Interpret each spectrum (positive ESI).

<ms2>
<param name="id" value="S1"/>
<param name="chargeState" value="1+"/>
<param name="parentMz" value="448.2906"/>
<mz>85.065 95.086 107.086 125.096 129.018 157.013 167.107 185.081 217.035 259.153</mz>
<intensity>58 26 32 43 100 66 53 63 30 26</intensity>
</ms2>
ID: Ion formula probably C22H42NO8+. RT 10.9 min.
Peak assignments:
- 85.065 C5H9O+
- 95.086 C7H11+
- 107.086 C8H11+
- 129.018 C5H5O4+
- 157.013 C6H5O5+
- 185.081 C9H13O4+
- 217.035 C8H9O7+

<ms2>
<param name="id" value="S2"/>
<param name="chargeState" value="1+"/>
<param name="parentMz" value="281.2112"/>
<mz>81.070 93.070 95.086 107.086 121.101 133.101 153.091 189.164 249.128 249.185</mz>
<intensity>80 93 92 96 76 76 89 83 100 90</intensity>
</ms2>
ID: The ion is C17H29O3+. RT 10.8 min.
Peak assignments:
- 81.070 C6H9+
- 93.070 C7H9+
- 95.086 C7H11+
- 107.086 C8H11+
- 189.164 C14H21+ (loss of C3H8O3)
- 249.185 C16H25O2+ (loss of CH4O)

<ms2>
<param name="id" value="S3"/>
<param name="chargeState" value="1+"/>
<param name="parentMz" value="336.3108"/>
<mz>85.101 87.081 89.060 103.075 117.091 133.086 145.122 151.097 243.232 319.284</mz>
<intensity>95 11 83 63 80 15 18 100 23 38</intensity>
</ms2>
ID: [M+NH4]+ of C18H38O4; a weak lead is Triethylene Glycol Monododecyl Ether, CCCCCCCCCCCCOCCOCCOCCO or something close to it. RT 10.9 min.
Peak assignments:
- 85.101 C6H13+
- 87.081 C5H11O+
- 103.075 C5H11O2+
- 117.091 C6H13O2+
- 145.122 C8H17O2+
- 243.232 C15H31O2+ (loss of C3H11NO2)
- 319.284 C18H39O4+ (loss of NH3)

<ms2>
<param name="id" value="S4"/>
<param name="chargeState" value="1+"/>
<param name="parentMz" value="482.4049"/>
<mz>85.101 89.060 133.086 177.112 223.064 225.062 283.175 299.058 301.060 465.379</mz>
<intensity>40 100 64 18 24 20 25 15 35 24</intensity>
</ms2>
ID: Ion C25H56NO7+, likely [M+NH4]+ of C25H52O7; structure open. Likely class: Organooxygen compounds. RT 11.0 min.
Ranked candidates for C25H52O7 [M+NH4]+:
- CCCCCCCCCCCCCOCCOCCOCCOCCOCCOCCO (30%)
- CC(C)CCCCCCCCCCOCCOCCOCCOCCOCCOCCO (9%)
- not listed (61%)
Peak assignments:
- 85.101 C6H13+
- 283.175 C12H27O7+
- 465.379 C25H53O7+ (loss of NH3)

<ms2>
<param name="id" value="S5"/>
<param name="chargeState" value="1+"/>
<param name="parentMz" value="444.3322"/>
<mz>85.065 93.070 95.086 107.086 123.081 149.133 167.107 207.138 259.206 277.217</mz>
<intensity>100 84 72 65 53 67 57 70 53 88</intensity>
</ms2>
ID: Ion formula probably C24H46NO6+. RT 10.7 min.
Peak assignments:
- 85.065 C5H9O+
- 93.070 C7H9+
- 95.086 C7H11+
- 107.086 C8H11+
- 149.133 C11H17+
- 207.138 C13H19O2+

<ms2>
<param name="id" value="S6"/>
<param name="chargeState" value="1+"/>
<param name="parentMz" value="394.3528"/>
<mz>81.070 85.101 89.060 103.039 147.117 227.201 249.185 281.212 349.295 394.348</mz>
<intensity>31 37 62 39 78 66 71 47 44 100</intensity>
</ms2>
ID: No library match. No confident formula. Precursor loses C2H7N to 349.295. Fragments with one fitting formula: 103.039 C4H7O3+, 89.060 C4H9O2+, 85.101 C6H13+, 81.070 C6H9+. RT 10.8 min.

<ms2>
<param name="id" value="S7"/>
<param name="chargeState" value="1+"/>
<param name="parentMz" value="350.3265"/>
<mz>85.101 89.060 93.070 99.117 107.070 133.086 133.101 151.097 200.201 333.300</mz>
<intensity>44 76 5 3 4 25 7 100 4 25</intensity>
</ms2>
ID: [M+NH4]+ of C19H40O4; a weak lead is 2-[2-(2-tridecoxyethoxy)ethoxy]ethanol, CCCCCCCCCCCCCOCCOCCOCCO or something close to it. Likely class: Organooxygen compounds. RT 11.0 min.
Ranked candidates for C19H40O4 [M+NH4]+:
- 2-[2-(2-tridecoxyethoxy)ethoxy]ethanol, CCCCCCCCCCCCCOCCOCCOCCO (57%)
- not listed (43%)
Peak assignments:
- 85.101 C6H13+
- 93.070 C7H9+
- 107.070 C4H11O3+
- 333.300 C19H41O4+ (loss of NH3)

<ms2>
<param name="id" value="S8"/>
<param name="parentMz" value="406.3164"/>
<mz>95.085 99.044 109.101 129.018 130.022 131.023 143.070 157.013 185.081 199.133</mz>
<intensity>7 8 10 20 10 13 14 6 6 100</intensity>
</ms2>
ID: Ion C21H44NO6+, likely [M+NH4]+ of C21H40O6; structure open. RT 10.9 min.
Peak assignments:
- 95.085 C7H11+
- 99.044 C5H7O2+
- 109.101 C8H13+
- 129.018 C5H5O4+
- 143.070 C7H11O3+
- 185.081 C9H13O4+
- 199.133 C11H19O3+

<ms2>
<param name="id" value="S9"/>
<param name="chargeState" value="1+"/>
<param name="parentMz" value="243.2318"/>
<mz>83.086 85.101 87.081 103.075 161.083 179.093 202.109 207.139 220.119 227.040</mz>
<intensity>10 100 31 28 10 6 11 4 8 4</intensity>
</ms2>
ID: Ion C15H31O2+, likely [M+H]+ of C15H30O2; structure open. RT 11.0 min.
Peak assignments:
- 83.086 C6H11+
- 85.101 C6H13+
- 87.081 C5H11O+
- 103.075 C5H11O2+

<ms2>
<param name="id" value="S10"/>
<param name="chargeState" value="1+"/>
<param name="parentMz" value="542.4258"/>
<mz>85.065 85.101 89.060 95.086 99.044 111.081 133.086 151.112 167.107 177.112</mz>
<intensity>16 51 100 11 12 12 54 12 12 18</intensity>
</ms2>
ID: Ion C27H60NO9+, likely [M+NH4]+ of C27H56O9; structure open. Likely class: Organooxygen compounds. This scan alone may not settle the call. RT 10.7 min.
Ranked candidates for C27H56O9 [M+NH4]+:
- CCCCCCCCCCCOCCOCCOCCOCCOCCOCCOCCOCCO (16%)
- CCCCCCCCCC(C)OCCOCCOCCOCCOCCOCCOCCOCCO (in silico) (9%)
- CCCCCCCCC(CC)OCCOCCOCCOCCOCCOCCOCCOCCO (in silico) (4%)
- not listed (71%)
Peak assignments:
- 85.065 C5H9O+
- 85.101 C6H13+
- 89.060 C4H9O2+
- 95.086 C7H11+
- 99.044 C5H7O2+
- 111.081 C7H11O+
- 177.112 C8H17O4+

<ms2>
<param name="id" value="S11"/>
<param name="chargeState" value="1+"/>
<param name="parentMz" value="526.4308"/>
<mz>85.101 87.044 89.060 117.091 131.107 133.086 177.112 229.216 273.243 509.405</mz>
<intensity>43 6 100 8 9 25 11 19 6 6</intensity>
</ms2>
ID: Ion C27H60NO8+, likely [M+NH4]+ of C27H56O8; structure open. Likely class: Organooxygen compounds. This scan alone may not settle the call. RT 11.0 min.
Ranked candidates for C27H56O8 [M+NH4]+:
- CCCCCCCCCCOCCOCCOCCOCCOCCOCCOCCOC(C)C (10%)
- not listed (90%)
Peak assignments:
- 85.101 C6H13+
- 87.044 C4H7O2+
- 117.091 C6H13O2+
- 131.107 C7H15O2+
- 229.216 C14H29O2+
- 273.243 C16H33O3+
- 509.405 C27H57O8+ (loss of NH3)

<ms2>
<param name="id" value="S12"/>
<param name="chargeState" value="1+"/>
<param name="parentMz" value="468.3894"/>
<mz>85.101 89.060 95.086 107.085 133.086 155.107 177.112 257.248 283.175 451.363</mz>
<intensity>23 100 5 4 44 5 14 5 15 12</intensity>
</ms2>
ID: Ion C24H54NO7+, likely [M+NH4]+ of C24H50O7; structure open. RT 11.0 min.
Ranked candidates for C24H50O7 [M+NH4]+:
- Hexaethylene glycol monododecyl ether, CCCCCCCCCCCCOCCOCCOCCOCCOCCOCCO (38%)
- CCCCCCCCCCC(C)OCCOCCOCCOCCOCCOCCO (in silico) (5%)
- not listed (57%)
Peak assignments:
- 85.101 C6H13+
- 95.086 C7H11+
- 155.107 C9H15O2+
- 257.248 C16H33O2+
- 283.175 C12H27O7+
- 451.363 C24H51O7+ (loss of NH3)

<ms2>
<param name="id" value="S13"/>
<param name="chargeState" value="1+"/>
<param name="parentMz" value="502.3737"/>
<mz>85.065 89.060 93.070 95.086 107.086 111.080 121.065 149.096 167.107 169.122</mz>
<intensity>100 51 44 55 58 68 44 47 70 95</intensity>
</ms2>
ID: Ion formula probably C27H52NO7+. RT 10.7 min.
Peak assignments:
- 85.065 C5H9O+
- 93.070 C7H9+
- 95.086 C7H11+
- 107.086 C8H11+
- 111.080 C7H11O+
- 169.122 C10H17O2+

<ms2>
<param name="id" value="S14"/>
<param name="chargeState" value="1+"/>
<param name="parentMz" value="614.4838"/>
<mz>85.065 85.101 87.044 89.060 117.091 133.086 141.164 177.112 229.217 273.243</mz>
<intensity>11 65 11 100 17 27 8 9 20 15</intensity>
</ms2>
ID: Ion C31H68NO10+, likely [M+NH4]+ of C31H64O10; structure open. Likely class: Organooxygen compounds. RT 10.9 min.
Ranked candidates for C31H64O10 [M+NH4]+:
- CCCCCCCCCCOCCOCCOCCOCCOCCOCCOCCOCCOCCOC(C)C (18%)
- not listed (82%)
Peak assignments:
- 85.065 C5H9O+
- 85.101 C6H13+
- 87.044 C4H7O2+
- 89.060 C4H9O2+
- 117.091 C6H13O2+
- 141.164 C10H21+
- 177.112 C8H17O4+
- 229.217 C14H29O2+
- 273.243 C16H33O3+

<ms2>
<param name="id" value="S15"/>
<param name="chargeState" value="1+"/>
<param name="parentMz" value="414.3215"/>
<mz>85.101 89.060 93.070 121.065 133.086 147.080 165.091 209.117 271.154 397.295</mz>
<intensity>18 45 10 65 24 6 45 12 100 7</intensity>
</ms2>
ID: Ion C23H44NO5+, likely [M+NH4]+ of C23H40O5; structure open. RT 10.8 min.
Ranked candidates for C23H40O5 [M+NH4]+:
- CCCCCCC(C)(C)c1ccc(OCCOCCOCCOCCO)cc1 (30%)
- not listed (70%)
Peak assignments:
- 85.101 C6H13+
- 93.070 C7H9+
- 147.080 C10H11O+
- 209.117 C12H17O3+
- 271.154 C14H23O5+
- 397.295 C23H41O5+ (loss of NH3)

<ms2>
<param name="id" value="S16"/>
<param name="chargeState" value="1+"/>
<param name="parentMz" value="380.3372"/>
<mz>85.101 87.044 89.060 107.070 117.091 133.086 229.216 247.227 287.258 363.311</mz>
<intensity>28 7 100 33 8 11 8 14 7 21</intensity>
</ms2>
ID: Likely 3,6,9,12-Tetraoxatetracosan-1-ol, CCCCCCCCCCCCOCCOCCOCCOCCO or a close isomer (C20H42O5, [M+NH4]+). Likely class: Organooxygen compounds. RT 10.9 min.
Ranked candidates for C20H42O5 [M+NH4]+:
- 3,6,9,12-Tetraoxatetracosan-1-ol, CCCCCCCCCCCCOCCOCCOCCOCCO (32%)
- CCCCCCCCCCOCCOCCOCC(C)OCC(C)O (in silico) (7%)
- not listed (61%)
Peak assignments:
- 85.101 C6H13+
- 87.044 C4H7O2+
- 107.070 C4H11O3+
- 117.091 C6H13O2+
- 247.227 C14H31O3+
- 287.258 C17H35O3+ (loss of C3H11NO2)
- 363.311 C20H43O5+ (loss of NH3)

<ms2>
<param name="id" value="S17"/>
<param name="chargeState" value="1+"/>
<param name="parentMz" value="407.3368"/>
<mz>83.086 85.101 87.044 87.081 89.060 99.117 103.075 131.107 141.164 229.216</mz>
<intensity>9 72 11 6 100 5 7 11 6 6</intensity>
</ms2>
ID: [M+H]+ of C22H46O6; a weak lead is Laureth-5, CCCCCCCCCCCCOCCOCCOCCOCCOCCO or something close to it. Likely class: Organooxygen compounds. RT 10.9 min.
Peak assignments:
- 83.086 C6H11+
- 85.101 C6H13+
- 87.044 C4H7O2+
- 87.081 C5H11O+
- 99.117 C7H15+
- 103.075 C5H11O2+
- 131.107 C7H15O2+
- 141.164 C10H21+
- 229.216 C14H29O2+

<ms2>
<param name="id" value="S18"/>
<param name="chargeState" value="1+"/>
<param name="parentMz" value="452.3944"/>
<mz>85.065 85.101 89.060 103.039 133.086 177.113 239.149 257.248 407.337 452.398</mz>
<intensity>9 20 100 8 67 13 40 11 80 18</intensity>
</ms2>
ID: [M+NH4]+ of C24H50O6; a weak lead is CCCCCCCCCCCCCCOCCOCCOCCOCCOCCO or something close to it. RT 11.0 min.
Ranked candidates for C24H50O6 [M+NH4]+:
- CCCCCCCCCCCCCCOCCOCCOCCOCCOCCO (27%)
- not listed (73%)
Peak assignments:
- 85.065 C5H9O+
- 85.101 C6H13+
- 103.039 C4H7O3+
- 239.149 C10H23O6+
- 407.337 C22H47O6+ (loss of C2H7N)
- 452.398 C24H54NO6+ precursor

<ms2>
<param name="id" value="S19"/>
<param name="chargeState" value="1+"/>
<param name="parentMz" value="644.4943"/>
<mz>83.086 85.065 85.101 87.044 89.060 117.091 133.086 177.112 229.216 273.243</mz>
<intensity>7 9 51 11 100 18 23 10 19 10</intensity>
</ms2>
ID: [M+NH4]+ of C32H66O11; a weak lead is CCCCCCCCCCCCOCCOCCOCCOCCOCCOCCOCCOCCOCCOCCO or something close to it. Likely class: Organooxygen compounds. RT 10.7 min.
Peak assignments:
- 83.086 C6H11+
- 85.065 C5H9O+
- 85.101 C6H13+
- 87.044 C4H7O2+
- 89.060 C4H9O2+
- 117.091 C6H13O2+
- 177.112 C8H17O4+
- 229.216 C14H29O2+
- 273.243 C16H33O3+

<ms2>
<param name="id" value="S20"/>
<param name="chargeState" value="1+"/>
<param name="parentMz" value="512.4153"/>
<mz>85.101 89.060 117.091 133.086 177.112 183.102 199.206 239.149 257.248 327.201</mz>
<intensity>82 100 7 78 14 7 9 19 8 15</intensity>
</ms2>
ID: [M+NH4]+ of C26H54O8; a weak lead is Dodecylheptaglycol, CCCCCCCCCCCCOCCOCCOCCOCCOCCOCCOCCO or something close to it. Likely class: Organooxygen compounds. RT 10.9 min.
Ranked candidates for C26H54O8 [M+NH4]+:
- Dodecylheptaglycol, CCCCCCCCCCCCOCCOCCOCCOCCOCCOCCOCCO (66%)
- not listed (34%)
Peak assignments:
- 85.101 C6H13+
- 89.060 C4H9O2+
- 117.091 C6H13O2+
- 177.112 C8H17O4+
- 183.102 C10H15O3+
- 199.206 C13H27O+
- 239.149 C10H23O6+
- 257.248 C16H33O2+
- 327.201 C14H31O8+

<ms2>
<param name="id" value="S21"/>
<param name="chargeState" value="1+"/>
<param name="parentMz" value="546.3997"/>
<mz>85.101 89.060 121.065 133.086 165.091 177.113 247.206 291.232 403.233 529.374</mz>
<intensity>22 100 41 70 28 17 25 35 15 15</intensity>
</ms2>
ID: [M+NH4]+ of C29H52O8; a weak lead is CCCCCCCCCc1ccc(OCCOCCOCCOCCOCCOCCOCCO)cc1 or something close to it. RT 10.8 min.
Ranked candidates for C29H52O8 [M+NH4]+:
- CCCCCCCCCc1ccc(OCCOCCOCCOCCOCCOCCOCCO)cc1 (23%)
- CCCCCCC(C)(C)c1ccc(OCCOCCOCCOCCOCCOCCOCCO)cc1 (11%)
- CCCCCCCCCc1ccccc1OCCOCCOCCOCCOCCOCCOCCO (5%)
- CCC(C)CCC(CC)c1ccc(OCCOCCOCCOCCOCCOCCOCCO)cc1 (4%)
- not listed (57%)
Peak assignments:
- 85.101 C6H13+
- 247.206 C17H27O+
- 291.232 C19H31O2+
- 403.233 C20H35O8+
- 529.374 C29H53O8+ (loss of NH3)

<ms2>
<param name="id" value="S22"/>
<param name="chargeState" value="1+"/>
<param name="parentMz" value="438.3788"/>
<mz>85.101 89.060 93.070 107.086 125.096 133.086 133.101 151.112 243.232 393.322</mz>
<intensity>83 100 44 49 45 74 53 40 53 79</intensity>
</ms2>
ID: Ion C23H52NO6+, likely [M+NH4]+ of C23H48O6; structure open. This scan alone may not settle the call. RT 10.7 min.
Peak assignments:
- 85.101 C6H13+
- 93.070 C7H9+
- 107.086 C8H11+
- 393.322 C21H45O6+ (loss of C2H7N)

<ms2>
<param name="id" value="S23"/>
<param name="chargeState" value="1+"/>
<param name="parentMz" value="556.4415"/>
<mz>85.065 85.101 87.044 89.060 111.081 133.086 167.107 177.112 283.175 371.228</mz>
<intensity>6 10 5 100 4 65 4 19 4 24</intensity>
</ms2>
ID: Likely Octaethylene glycol monododecyl ether, CCCCCCCCCCCCOCCOCCOCCOCCOCCOCCOCCOCCO or a close isomer (C28H58O9, [M+NH4]+). Likely class: Organooxygen compounds. RT 10.9 min.
Ranked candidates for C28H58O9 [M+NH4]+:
- Octaethylene glycol monododecyl ether, CCCCCCCCCCCCOCCOCCOCCOCCOCCOCCOCCOCCO (71%)
- not listed (29%)
Peak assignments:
- 85.065 C5H9O+
- 85.101 C6H13+
- 87.044 C4H7O2+
- 89.060 C4H9O2+
- 111.081 C7H11O+
- 177.112 C8H17O4+
- 371.228 C16H35O9+

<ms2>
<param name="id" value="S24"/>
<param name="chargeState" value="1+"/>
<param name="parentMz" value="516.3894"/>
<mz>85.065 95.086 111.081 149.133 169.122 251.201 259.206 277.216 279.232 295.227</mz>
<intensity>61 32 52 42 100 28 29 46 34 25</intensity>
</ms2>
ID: Ion C28H54NO7+, likely [M+NH4]+ of C28H50O7; structure open. RT 10.9 min.
Peak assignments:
- 85.065 C5H9O+
- 95.086 C7H11+
- 111.081 C7H11O+
- 149.133 C11H17+
- 169.122 C10H17O2+
- 251.201 C16H27O2+
- 259.206 C18H27O+
- 277.216 C18H29O2+
- 279.232 C18H31O2+
- 295.227 C18H31O3+

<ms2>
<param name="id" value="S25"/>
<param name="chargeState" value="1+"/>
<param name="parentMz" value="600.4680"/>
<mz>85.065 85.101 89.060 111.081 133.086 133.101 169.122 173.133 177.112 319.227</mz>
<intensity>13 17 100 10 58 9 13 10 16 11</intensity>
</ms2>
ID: Likely Polidocanol, CCCCCCCCCCCCOCCOCCOCCOCCOCCOCCOCCOCCOCCO or a close isomer (C30H62O10, [M+NH4]+). RT 10.9 min.
Ranked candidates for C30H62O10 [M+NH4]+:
- Polidocanol, CCCCCCCCCCCCOCCOCCOCCOCCOCCOCCOCCOCCOCCO (26%)
- not listed (74%)
Peak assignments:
- 85.065 C5H9O+
- 85.101 C6H13+
- 89.060 C4H9O2+
- 111.081 C7H11O+
- 169.122 C10H17O2+
- 173.133 C13H17+
- 177.112 C8H17O4+
- 319.227 C20H31O3+

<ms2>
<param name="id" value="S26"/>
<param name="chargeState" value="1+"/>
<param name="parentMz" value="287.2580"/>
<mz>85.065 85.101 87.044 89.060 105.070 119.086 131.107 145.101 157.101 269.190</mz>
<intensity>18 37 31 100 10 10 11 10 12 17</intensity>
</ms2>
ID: Ion C17H35O3+, likely [M+H]+ of C17H34O3; structure open. RT 10.7 min.
Peak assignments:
- 85.065 C5H9O+
- 85.101 C6H13+
- 87.044 C4H7O2+
- 105.070 C8H9+
- 119.086 C9H11+
- 131.107 C7H15O2+

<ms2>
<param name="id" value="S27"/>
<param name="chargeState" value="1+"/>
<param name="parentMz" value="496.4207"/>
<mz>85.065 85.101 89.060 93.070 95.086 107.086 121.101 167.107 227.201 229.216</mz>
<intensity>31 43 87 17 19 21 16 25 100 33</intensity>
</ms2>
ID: Ion C26H58NO7+, likely [M+NH4]+ of C26H54O7; structure open. Likely class: Organooxygen compounds. This scan alone may not settle the call. RT 10.8 min.
Peak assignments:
- 85.065 C5H9O+
- 85.101 C6H13+
- 93.070 C7H9+
- 95.086 C7H11+
- 107.086 C8H11+
- 227.201 C14H27O2+
- 229.216 C14H29O2+

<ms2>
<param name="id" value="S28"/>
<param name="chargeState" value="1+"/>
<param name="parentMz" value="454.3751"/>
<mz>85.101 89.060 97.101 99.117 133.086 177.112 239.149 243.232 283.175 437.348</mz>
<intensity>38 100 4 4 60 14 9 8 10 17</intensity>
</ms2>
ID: [M+NH4]+ of C23H48O7; a weak lead is CCCCCCCCCCCOCCOCCOCCOCCOCCOCCO or something close to it. RT 10.7 min.
Ranked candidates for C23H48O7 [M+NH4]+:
- CCCCCCCCCCCOCCOCCOCCOCCOCCOCCO (66%)
- not listed (34%)
Peak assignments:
- 85.101 C6H13+
- 89.060 C4H9O2+
- 97.101 C7H13+
- 177.112 C8H17O4+
- 239.149 C10H23O6+
- 243.232 C15H31O2+
- 283.175 C12H27O7+
- 437.348 C23H49O7+ (loss of NH3)

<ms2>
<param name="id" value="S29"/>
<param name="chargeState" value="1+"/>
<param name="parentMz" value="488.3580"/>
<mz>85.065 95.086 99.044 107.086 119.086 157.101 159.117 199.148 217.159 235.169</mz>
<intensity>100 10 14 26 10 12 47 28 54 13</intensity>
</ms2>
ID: Ion C26H50NO7+, likely [M+NH4]+ of C26H46O7; structure open. RT 10.7 min.
Peak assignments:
- 85.065 C5H9O+
- 95.086 C7H11+
- 99.044 C5H7O2+
- 107.086 C8H11+
- 119.086 C9H11+
- 157.101 C12H13+
- 199.148 C15H19+
- 217.159 C15H21O+
- 235.169 C15H23O2+

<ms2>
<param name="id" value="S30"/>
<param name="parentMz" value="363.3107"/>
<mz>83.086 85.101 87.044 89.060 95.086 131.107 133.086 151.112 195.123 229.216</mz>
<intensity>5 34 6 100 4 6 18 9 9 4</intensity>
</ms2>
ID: [M+H]+ of C20H42O5; a weak lead is 3,6,9,12-Tetraoxatetracosan-1-ol, CCCCCCCCCCCCOCCOCCOCCOCCO or something close to it. Likely class: Organooxygen compounds. RT 11.0 min.
Ranked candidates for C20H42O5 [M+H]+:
- 3,6,9,12-Tetraoxatetracosan-1-ol, CCCCCCCCCCCCOCCOCCOCCOCCO (29%)
- 2-[2-[2-[2-(3-methylundecoxy)ethoxy]ethoxy]ethoxy]ethanol, CCCCCCCCC(C)CCOCCOCCOCCOCCO (3%)
- not listed (68%)
Peak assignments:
- 83.086 C6H11+
- 85.101 C6H13+
- 87.044 C4H7O2+
- 131.107 C7H15O2+
- 195.123 C8H19O5+

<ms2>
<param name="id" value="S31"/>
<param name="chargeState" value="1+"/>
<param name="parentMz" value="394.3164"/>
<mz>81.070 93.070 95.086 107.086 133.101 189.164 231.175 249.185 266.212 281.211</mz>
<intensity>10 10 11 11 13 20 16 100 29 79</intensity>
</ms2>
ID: Ion C20H44NO6+, likely [M+NH4]+ of C20H40O6; structure open. Likely class: Fatty Acyls. This scan alone may not settle the call. RT 10.8 min.
Ranked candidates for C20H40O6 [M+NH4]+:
- 2-[2-[2-(2-hydroxyethoxy)ethoxy]ethoxy]ethyl dodecanoate, CCCCCCCCCCCC(=O)OCCOCCOCCOCCO (22%)
- not listed (78%)
Peak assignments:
- 81.070 C6H9+
- 93.070 C7H9+
- 95.086 C7H11+
- 107.086 C8H11+
- 189.164 C14H21+
- 281.211 C17H29O3+

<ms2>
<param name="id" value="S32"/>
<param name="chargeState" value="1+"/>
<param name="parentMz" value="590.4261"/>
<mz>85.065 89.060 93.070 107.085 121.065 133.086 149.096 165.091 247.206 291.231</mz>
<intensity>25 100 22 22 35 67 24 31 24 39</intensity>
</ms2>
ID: Tentatively CCCCCCCCCc1ccc(OCCOCCOCCOCCOCCOCCOCCOCCO)cc1 (C31H56O9, [M+NH4]+). Likely class: Phenol ethers. RT 10.8 min.
Ranked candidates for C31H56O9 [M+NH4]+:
- CCCCCCCCCc1ccc(OCCOCCOCCOCCOCCOCCOCCOCCO)cc1 (61%)
- not listed (39%)
Peak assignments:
- 85.065 C5H9O+
- 93.070 C7H9+
- 107.085 C8H11+
- 247.206 C17H27O+
- 291.231 C19H31O2+

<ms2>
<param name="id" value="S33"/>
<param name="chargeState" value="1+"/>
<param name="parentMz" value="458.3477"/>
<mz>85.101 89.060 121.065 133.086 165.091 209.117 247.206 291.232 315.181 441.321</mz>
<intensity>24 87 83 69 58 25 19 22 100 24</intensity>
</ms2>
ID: [M+NH4]+ of C25H44O6; a weak lead is CCCCCCCCCc1ccc(OCCOCCOCCOCCOCCO)cc1 or something close to it. Likely class: Benzene and substituted derivatives. RT 10.8 min.
Ranked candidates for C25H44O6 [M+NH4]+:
- CCCCCCC(C)(C)c1ccc(OCCOCCOCCOCCOCCO)cc1 (28%)
- CCCCCCCCCc1ccc(OCCOCCOCCOCCOCCO)cc1 (14%)
- not listed (58%)
Peak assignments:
- 85.101 C6H13+
- 209.117 C12H17O3+
- 247.206 C17H27O+
- 315.181 C16H27O6+
- 441.321 C25H45O6+ (loss of NH3)

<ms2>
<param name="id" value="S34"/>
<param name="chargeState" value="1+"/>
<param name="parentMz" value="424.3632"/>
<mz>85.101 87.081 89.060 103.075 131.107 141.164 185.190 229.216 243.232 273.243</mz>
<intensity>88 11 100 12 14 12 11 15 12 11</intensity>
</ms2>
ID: Likely Laureth-5, CCCCCCCCCCCCOCCOCCOCCOCCOCCO or a close isomer (C22H46O6, [M+NH4]+). Likely class: Organooxygen compounds. RT 10.9 min.
Peak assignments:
- 85.101 C6H13+
- 87.081 C5H11O+
- 103.075 C5H11O2+
- 131.107 C7H15O2+
- 141.164 C10H21+
- 185.190 C12H25O+
- 229.216 C14H29O2+

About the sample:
Source given for the study: environmental samples
Instrument: Q Exactive
Study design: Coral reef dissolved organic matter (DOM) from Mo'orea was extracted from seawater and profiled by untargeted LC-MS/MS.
Setting: coral reef, Mo'orea
Method: Q Exactive LC-MS/MS, PPL extract
Material: seawater DOM (PPL extract)
Study: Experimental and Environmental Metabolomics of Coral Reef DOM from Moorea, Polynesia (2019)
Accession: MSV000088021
